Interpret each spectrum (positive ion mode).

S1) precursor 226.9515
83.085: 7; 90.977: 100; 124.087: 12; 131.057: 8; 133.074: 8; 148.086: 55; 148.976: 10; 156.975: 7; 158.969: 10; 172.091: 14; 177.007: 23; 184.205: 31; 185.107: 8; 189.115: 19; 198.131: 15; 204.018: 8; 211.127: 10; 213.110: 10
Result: Reads as inorganic or metal-containing ion. A better scan would help confirm this. Confidence 0.78. Observed at 13.2 min.

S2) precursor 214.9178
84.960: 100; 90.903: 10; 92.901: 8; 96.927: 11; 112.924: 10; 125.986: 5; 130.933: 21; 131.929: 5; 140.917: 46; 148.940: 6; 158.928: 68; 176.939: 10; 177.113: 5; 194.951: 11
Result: Reads as inorganic or metal-containing ion. Confidence 0.80. Observed at 13.3 min.

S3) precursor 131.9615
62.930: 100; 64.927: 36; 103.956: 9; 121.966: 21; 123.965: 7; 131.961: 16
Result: Reads as inorganic or metal-containing ion. Confidence 0.80. Observed at 13.2 min.

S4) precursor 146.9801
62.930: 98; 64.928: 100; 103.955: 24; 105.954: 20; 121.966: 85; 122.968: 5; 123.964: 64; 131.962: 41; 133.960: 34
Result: Reads as inorganic or metal-containing ion. Confidence 0.80. Observed at 13.1 min.

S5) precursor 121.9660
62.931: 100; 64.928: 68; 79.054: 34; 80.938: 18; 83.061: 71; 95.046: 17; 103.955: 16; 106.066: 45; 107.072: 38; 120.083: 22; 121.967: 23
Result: Reads as inorganic or metal-containing ion. Confidence 0.80. Observed at 13.1 min.

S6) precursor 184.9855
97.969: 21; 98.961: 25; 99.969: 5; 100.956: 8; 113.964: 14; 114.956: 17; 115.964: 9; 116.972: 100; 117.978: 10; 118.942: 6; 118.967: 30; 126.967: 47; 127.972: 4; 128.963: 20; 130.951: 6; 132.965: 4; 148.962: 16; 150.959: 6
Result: Reads as inorganic or metal-containing ion. Confidence 0.80. Observed at 13.2 min.

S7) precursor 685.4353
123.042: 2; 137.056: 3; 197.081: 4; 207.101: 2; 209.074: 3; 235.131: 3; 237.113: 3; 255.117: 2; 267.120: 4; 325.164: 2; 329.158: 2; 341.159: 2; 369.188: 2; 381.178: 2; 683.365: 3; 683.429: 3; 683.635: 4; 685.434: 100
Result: Reads as siloxane background ion. A better scan would help confirm this. Confidence 0.85. Observed at 12.5 min.

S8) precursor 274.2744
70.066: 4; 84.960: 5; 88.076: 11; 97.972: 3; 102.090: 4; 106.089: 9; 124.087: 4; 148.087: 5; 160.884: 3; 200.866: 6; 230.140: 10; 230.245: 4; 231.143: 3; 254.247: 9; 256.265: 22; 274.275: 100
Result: The ion is C16H36NO2+. Observed at 13.2 min.

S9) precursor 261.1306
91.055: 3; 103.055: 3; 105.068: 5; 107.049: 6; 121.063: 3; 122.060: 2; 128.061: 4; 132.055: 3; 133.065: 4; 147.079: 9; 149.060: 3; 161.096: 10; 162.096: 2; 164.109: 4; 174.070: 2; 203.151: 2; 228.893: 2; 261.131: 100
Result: Unknown. Observed at 12.5 min.

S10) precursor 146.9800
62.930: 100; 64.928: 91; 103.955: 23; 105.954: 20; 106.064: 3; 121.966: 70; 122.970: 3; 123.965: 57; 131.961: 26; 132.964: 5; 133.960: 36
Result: Reads as inorganic or metal-containing ion. Confidence 0.80. Observed at 12.7 min.

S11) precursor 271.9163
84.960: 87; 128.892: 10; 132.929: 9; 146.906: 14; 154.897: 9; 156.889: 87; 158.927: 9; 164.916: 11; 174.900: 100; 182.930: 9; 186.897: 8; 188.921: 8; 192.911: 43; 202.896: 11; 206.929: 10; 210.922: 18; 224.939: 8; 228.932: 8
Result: Reads as inorganic or metal-containing ion. Confidence 0.80. Observed at 13.4 min.

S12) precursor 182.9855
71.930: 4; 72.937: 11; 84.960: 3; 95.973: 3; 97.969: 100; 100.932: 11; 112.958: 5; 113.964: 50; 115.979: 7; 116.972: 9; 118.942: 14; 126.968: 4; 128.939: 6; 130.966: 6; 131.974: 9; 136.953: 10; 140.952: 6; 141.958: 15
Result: Reads as inorganic or metal-containing ion. Confidence 0.80. Observed at 13.5 min.

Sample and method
Instrument: maXis
Sample metadata: blank injection
Material: food
Extract: ethanol
Method: C18 RP-UPLC, Bruker maXis Impact QTOF
Study: ONR - Human Diet - QTOF
